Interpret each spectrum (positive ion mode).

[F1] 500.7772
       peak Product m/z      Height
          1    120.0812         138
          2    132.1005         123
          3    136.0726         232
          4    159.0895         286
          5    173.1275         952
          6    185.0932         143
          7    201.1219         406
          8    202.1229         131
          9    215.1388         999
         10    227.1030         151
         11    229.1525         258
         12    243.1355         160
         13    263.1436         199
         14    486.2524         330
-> By mass alone: 173.1275 C8H17N2O2+. Retention 3.6 min.

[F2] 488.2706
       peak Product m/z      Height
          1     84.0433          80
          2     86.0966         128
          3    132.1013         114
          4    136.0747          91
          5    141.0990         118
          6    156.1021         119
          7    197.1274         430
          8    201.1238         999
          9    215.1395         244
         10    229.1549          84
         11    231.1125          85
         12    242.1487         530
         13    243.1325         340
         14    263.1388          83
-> Likely formula C21H37N5O8 ([M+H]+, ion C21H38N5O8+). (p = 0.91). Retention 3.5 min.
Peaks: 243.1325 = C11H19N2O4+; 242.1487 = C11H20N3O3+; 231.1125 = C13H15N2O2+; 215.1395 = C13H17N3+•; 197.1274 = C10H17N2O2+; 136.0747 = C8H10NO+; 132.1013 = C6H14NO2+; 86.0966 = C5H12N+; 84.0433 = C4H6NO+

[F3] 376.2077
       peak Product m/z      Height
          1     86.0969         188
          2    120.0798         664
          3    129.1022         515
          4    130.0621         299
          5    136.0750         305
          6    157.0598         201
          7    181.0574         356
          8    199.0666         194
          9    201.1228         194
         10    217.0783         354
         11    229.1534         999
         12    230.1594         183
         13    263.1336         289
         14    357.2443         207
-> By mass alone: 157.0598 C6H9N2O3+, 136.0750 C8H10NO+, 129.1022 C6H13N2O+, 120.0798 C8H10N+. Retention 3.5 min.

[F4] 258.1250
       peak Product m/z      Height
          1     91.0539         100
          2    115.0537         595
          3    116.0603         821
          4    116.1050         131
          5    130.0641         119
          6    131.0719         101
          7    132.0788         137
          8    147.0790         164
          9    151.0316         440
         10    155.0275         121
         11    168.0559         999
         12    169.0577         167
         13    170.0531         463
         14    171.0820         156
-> Likely formula C13H20ClNO2 ([M+H]+, ion C13H21ClNO2+). Much of the strong signal is not assigned to this ion. Retention 3.6 min.

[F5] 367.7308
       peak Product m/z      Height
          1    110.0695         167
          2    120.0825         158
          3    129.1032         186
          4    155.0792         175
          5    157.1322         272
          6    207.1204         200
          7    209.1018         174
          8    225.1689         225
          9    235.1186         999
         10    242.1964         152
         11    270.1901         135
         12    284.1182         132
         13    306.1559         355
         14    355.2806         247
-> No annotation. Retention 3.6 min.

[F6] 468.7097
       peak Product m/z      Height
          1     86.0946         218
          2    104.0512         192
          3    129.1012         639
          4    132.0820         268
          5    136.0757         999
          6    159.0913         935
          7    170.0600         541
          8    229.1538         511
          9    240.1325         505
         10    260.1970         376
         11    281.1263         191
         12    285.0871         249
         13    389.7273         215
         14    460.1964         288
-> By mass alone: 159.0913 C10H11N2+. Retention 3.5 min.

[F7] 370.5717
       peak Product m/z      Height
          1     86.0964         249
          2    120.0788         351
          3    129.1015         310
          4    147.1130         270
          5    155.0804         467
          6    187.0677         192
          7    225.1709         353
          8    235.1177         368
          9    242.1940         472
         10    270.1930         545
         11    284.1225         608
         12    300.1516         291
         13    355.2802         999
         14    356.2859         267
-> By mass alone: 129.1015 C6H13N2O+, 86.0964 C5H12N+. Retention 3.6 min.

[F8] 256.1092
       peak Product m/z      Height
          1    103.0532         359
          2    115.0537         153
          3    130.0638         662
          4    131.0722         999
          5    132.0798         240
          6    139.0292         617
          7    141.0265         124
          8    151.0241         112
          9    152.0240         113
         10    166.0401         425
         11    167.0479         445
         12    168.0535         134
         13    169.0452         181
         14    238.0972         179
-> Likely Radafaxine, CC1NC(C)(C)COC1(O)c1cccc(Cl)c1 (C13H18ClNO2, [M+H]+). Likely class: Oxazinanes. (p = 0.75). Retention 3.5 min.
Peaks: 238.0972 = C13H17ClNO+ (H2O lost); 167.0479 = C9H10ClN+•; 166.0401 = C9H9ClN+ (C4H10O2 lost); 139.0292 = C8H8Cl+; 132.0798 = C9H10N+; 131.0722 = C9H9N+•; 130.0638 = C9H8N+; 115.0537 = C9H7+; 103.0532 = C8H7+
Candidates for C13H18ClNO2 [M+H]+, with the chance of each: Radafaxine, CC1NC(C)(C)COC1(O)c1cccc(Cl)c1: 75%; hydroxybupropion, CC(NC(C)(C)CO)C(=O)c1cccc(Cl)c1: 12%; 2-(4-chlorophenyl)-3,5,5-trimethylmorpholin-2-ol, CC1NC(C)(C)COC1(O)c1ccc(Cl)cc1: 4%; other: 9%

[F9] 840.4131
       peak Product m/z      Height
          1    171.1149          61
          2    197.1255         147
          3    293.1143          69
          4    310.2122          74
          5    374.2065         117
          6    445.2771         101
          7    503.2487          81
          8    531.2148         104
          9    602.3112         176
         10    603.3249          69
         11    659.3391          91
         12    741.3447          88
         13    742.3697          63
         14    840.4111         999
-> By mass alone: 171.1149 C13H15+. Retention 3.7 min.

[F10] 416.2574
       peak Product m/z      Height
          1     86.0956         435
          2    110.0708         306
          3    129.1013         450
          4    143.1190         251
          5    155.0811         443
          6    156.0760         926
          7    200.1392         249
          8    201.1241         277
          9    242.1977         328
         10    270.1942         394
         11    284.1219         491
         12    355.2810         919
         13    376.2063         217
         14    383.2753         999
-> By mass alone: 86.0956 C5H12N+. Retention 3.5 min.

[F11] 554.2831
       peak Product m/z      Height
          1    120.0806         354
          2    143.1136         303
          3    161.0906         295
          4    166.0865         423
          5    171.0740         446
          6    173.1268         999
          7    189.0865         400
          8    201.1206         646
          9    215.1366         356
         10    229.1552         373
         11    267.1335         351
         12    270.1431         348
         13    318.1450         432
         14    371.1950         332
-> Likely formula C25H39N5O9 ([M+H]+, ion C25H40N5O9+). This scan alone may not settle the call. (p = 0.74). Retention 3.5 min.
Peaks: 371.1950 = C21H27N2O4+; 318.1450 = C18H22O5+•; 270.1431 = C12H20N3O4+; 267.1335 = C13H19N2O4+; 229.1552 = C14H19N3+•; 189.0865 = C7H13N2O4+; 173.1268 = C8H17N2O2+; 171.0740 = C5H9N5O2+•; 161.0906 = C6H13N2O3+; 120.0806 = C8H10N+

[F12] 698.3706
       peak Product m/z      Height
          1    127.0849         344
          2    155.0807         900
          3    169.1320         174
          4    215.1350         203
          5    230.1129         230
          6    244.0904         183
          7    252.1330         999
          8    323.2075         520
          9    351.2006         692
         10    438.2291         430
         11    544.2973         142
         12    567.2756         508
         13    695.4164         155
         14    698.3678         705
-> Ion formula probably C31H52N7O11+. (p = 0.75). Retention 3.4 min.
Peaks: 698.3678 = C31H52N7O11+ precursor; 544.2973 = C29H42N3O7+; 252.1330 = C12H18N3O3+; 244.0904 = C9H14N3O5+; 169.1320 = C9H17N2O+; 155.0807 = C7H11N2O2+; 127.0849 = C6H11N2O+

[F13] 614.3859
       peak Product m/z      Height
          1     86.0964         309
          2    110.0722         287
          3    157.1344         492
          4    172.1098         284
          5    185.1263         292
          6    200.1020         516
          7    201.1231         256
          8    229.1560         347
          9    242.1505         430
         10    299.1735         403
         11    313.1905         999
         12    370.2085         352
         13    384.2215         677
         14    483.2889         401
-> Likely formula C28H51N7O8 ([M+H]+, ion C28H52N7O8+). Likely class: Carboxylic acids and derivatives. (p = 0.85). Retention 3.7 min.
Peaks: 483.2889 = C22H39N6O6+; 384.2215 = C17H30N5O5+; 370.2085 = C18H30N2O6+•; 313.1905 = C19H25N2O2+; 299.1735 = C18H23N2O2+; 229.1560 = C14H19N3+•; 201.1231 = C9H17N2O3+; 200.1020 = C8H14N3O3+; 86.0964 = C5H12N+

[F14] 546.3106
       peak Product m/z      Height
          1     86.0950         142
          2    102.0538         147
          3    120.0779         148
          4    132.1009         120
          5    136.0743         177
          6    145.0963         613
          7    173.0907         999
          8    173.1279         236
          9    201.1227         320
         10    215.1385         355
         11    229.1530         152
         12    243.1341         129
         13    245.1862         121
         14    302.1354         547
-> Ion formula probably C24H44N5O9+. (p = 0.65). Retention 3.5 min.
Peaks: 302.1354 = C14H22O7+•; 245.1862 = C15H23N3+•; 243.1341 = C14H17N3O+•; 229.1530 = C11H21N2O3+; 215.1385 = C10H19N2O3+; 201.1227 = C9H17N2O3+; 173.1279 = C8H17N2O2+; 173.0907 = C7H13N2O3+; 145.0963 = C6H13N2O2+; 136.0743 = C8H10NO+; 132.1009 = C6H14NO2+; 102.0538 = C4H8NO2+; 86.0950 = C5H12N+

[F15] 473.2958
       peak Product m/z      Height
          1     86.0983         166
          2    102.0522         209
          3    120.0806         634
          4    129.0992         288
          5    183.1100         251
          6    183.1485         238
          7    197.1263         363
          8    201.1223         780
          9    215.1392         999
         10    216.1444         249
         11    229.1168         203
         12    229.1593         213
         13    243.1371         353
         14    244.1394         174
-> Ion formula probably C22H41N4O7+. (p = 0.80). Retention 3.7 min.
Peaks: 243.1371 = C16H19O2+; 229.1168 = C10H17N2O4+; 201.1223 = C9H17N2O3+; 197.1263 = C10H17N2O2+; 183.1485 = C10H19N2O+; 120.0806 = C8H10N+

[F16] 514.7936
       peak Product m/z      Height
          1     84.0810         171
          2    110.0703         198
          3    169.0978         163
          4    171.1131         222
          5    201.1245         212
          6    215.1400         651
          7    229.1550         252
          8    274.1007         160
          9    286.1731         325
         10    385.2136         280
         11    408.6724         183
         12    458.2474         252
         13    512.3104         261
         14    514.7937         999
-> By mass alone: 110.0703 C5H8N3+, 84.0810 C5H10N+. Retention 3.5 min.

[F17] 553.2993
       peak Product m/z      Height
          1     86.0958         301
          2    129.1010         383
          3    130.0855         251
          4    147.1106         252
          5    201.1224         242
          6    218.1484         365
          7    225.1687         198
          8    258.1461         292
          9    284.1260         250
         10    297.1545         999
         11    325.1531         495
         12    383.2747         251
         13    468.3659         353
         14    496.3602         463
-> By mass alone: 130.0855 C6H12NO2+, 86.0958 C5H12N+. Retention 3.6 min.

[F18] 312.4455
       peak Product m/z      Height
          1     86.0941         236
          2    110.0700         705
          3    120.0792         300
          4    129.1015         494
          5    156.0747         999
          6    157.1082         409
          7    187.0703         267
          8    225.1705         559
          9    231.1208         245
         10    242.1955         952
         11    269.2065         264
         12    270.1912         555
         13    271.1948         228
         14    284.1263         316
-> By mass alone: 110.0700 C5H8N3+. Retention 3.5 min.

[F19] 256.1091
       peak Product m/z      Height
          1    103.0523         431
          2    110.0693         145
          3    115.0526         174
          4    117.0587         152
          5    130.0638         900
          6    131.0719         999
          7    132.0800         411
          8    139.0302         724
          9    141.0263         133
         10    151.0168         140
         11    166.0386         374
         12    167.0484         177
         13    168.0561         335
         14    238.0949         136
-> [M+H]+ of C13H18ClNO2; best candidate, uncertain: Radafaxine, CC1NC(C)(C)COC1(O)c1cccc(Cl)c1. This scan alone may not settle the call. (p = 0.52). Retention 3.4 min.
Peaks: 168.0561 = C9H11ClN+ (C4H8O2 lost); 167.0484 = C9H10ClN+•; 151.0168 = C8H6ClN+•; 139.0302 = C8H8Cl+; 132.0800 = C9H10N+; 131.0719 = C9H9N+•; 130.0638 = C9H8N+; 115.0526 = C9H7+
Candidates for C13H18ClNO2 [M+H]+, with the chance of each: Radafaxine, CC1NC(C)(C)COC1(O)c1cccc(Cl)c1: 52%; hydroxybupropion, CC(NC(C)(C)CO)C(=O)c1cccc(Cl)c1: 26%; 2-(4-chlorophenyl)-3,5,5-trimethylmorpholin-2-ol, CC1NC(C)(C)COC1(O)c1ccc(Cl)cc1: 6%; other: 16%

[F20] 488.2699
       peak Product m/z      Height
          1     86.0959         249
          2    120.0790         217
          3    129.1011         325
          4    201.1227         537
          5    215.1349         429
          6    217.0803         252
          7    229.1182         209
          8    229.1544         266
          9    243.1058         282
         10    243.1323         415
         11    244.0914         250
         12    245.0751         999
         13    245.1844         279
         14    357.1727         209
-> Likely formula C21H37N5O8 ([M+H]+, ion C21H38N5O8+). (p = 0.85). Retention 3.4 min.
Peaks: 245.1844 = C12H25N2O3+; 245.0751 = C9H13N2O6+; 244.0914 = C9H14N3O5+; 243.1323 = C11H19N2O4+; 243.1058 = C8H19O8+; 229.1544 = C11H21N2O3+; 217.0803 = C8H13N2O5+; 201.1227 = C9H17N2O3+; 129.1011 = C6H13N2O+; 86.0959 = C5H12N+

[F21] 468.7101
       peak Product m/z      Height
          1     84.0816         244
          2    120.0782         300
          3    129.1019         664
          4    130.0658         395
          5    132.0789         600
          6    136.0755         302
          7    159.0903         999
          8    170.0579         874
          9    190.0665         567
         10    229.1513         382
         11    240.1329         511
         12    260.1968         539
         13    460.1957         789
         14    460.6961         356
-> By mass alone: 159.0903 C10H11N2+, 136.0755 C8H10NO+, 129.1019 C6H13N2O+. Retention 3.5 min.

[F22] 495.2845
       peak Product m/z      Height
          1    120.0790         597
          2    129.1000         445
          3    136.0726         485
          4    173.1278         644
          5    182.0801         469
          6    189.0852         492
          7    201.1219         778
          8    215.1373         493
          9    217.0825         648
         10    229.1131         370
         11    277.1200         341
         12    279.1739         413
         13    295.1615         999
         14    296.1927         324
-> Ion formula probably C29H39N2O5+. The call may need more than this one scan. (p = 0.63). Retention 3.7 min.
Peaks: 279.1739 = C20H23O+; 277.1200 = C19H17O2+; 215.1373 = C10H19N2O3+; 201.1219 = C9H17N2O3+; 189.0852 = C7H13N2O4+; 182.0801 = C9H12NO3+; 173.1278 = C8H17N2O2+
Candidates for C29H38N2O5 [M+H]+, with the chance of each: Ikarugamycin epoxide, CCC1C(C)CC2C3CC4C=CC(O)=C5C(=O)NC(CCCNC(=O)C=CCC4C3C3OC3C12)C5=O: 11%; Xanthobaccin C, CCC1CC2CC3C4CC=CC(=O)NCCCC5NC(=O)C(=C5O)C(=O)C=CC4CC(=O)C3C2C1C: 6%; other: 83%

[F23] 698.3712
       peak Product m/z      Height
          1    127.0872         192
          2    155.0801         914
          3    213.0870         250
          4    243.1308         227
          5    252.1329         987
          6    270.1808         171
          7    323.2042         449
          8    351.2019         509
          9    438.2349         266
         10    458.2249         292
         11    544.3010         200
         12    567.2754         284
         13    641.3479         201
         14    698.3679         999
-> Likely formula C31H51N7O11 ([M+H]+, ion C31H52N7O11+). (p = 0.71). Retention 3.4 min.
Peaks: 698.3679 = C31H52N7O11+ precursor; 641.3479 = C29H49N6O10+ (C2H3NO lost); 544.3010 = C29H42N3O7+; 458.2249 = C24H32N3O6+; 438.2349 = C22H34N2O7+•; 252.1329 = C12H18N3O3+; 243.1308 = C9H17N5O3+•; 213.0870 = C10H9N6+; 155.0801 = C7H11N2O2+

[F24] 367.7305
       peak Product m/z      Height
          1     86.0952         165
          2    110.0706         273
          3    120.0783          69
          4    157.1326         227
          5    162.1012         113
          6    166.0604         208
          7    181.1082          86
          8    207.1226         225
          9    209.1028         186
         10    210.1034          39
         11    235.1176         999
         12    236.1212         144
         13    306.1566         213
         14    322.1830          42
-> By mass alone: 162.1012 C9H12N3+, 157.1326 C8H17N2O+, 110.0706 C5H8N3+, 86.0952 C5H12N+. Retention 3.7 min.

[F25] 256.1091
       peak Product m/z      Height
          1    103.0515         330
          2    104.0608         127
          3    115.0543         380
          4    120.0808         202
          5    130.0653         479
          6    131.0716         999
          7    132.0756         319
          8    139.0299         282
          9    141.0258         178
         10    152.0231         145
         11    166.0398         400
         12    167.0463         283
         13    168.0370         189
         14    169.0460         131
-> [M+H]+ of C13H18ClNO2; best candidate, uncertain: Radafaxine, CC1NC(C)(C)COC1(O)c1cccc(Cl)c1. (p = 0.56). Retention 3.4 min.
Peaks: 166.0398 = C9H9ClN+ (C4H10O2 lost); 139.0299 = C8H8Cl+; 131.0716 = C9H9N+•; 130.0653 = C9H8N+; 120.0808 = C8H10N+; 115.0543 = C9H7+; 104.0608 = C8H8+•
Candidates for C13H18ClNO2 [M+H]+, with the chance of each: Radafaxine, CC1NC(C)(C)COC1(O)c1cccc(Cl)c1: 56%; hydroxybupropion, CC(NC(C)(C)CO)C(=O)c1cccc(Cl)c1: 33%; 2-(4-chlorophenyl)-3,5,5-trimethylmorpholin-2-ol, CC1NC(C)(C)COC1(O)c1ccc(Cl)cc1: 3%; other: 8%

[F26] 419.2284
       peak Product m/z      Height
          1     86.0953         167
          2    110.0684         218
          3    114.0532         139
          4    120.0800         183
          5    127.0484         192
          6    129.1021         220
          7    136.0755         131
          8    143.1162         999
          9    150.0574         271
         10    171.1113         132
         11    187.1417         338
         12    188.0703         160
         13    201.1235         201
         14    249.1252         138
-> By mass alone: 136.0755 C8H10NO+, 129.1021 C6H13N2O+, 120.0800 C8H10N+, 86.0953 C5H12N+. Retention 3.4 min.

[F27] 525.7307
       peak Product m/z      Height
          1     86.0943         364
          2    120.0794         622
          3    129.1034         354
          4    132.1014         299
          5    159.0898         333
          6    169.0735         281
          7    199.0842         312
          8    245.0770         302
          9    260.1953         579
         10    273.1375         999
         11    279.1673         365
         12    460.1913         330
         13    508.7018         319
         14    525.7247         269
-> Losses from the precursor: NH3 to 508.7018. By mass alone: 132.1014 C6H14NO2+, 120.0794 C8H10N+. Retention 3.7 min.

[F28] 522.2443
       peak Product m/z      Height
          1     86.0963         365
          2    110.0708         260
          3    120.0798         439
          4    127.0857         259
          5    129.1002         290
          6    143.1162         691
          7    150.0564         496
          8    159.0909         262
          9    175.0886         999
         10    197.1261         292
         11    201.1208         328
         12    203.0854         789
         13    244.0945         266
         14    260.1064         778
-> By mass alone: 159.0909 C10H11N2+, 120.0798 C8H10N+, 86.0963 C5H12N+. Retention 3.6 min.

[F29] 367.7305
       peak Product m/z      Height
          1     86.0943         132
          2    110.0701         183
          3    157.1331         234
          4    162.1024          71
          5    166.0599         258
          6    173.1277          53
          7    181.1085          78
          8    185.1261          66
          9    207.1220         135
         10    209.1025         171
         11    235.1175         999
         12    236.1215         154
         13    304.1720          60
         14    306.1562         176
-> By mass alone: 157.1331 C8H17N2O+, 110.0701 C5H8N3+. Retention 3.7 min.

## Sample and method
Species: Homo sapiens
Mass spectrometer: maXis
Preparation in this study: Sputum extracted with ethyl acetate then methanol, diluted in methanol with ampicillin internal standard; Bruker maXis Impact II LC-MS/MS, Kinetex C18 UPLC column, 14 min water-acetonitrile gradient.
Clinical group: cystic fibrosis
Method: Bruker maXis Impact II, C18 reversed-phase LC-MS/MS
Extract: ethyl acetate and methanol
Material: sputum
Data set: Longitudinal CF Sputum Samples
MassIVE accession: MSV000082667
